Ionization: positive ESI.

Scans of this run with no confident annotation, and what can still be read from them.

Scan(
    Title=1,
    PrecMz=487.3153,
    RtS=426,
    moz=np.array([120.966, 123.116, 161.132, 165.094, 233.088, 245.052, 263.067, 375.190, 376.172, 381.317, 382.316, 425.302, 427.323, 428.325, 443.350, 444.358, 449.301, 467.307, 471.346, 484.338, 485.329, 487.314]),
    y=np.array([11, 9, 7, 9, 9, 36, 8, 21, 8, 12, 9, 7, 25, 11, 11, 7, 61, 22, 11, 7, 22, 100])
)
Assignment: Small ions: 161.132 C12H17+, 123.116 C9H15+. No confident formula. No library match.

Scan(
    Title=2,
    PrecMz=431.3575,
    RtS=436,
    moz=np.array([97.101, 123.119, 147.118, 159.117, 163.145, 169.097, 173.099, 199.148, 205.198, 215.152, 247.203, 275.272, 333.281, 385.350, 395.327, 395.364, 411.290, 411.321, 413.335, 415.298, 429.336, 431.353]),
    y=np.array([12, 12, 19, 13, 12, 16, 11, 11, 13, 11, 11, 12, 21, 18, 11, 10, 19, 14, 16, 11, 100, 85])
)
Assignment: Losses from the precursor: CH2O2 to 385.350. Small ions: 159.117 C12H15+, 97.101 C7H13+. No confident formula. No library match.

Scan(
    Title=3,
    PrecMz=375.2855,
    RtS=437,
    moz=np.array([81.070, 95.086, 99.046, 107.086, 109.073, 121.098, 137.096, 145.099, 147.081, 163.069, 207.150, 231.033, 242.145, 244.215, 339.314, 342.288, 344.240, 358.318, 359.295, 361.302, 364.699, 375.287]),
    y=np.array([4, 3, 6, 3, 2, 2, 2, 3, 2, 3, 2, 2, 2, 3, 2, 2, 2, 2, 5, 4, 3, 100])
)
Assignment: Best ion formula, uncertain: C22H40NaO3+. This ion alone may not settle the call.
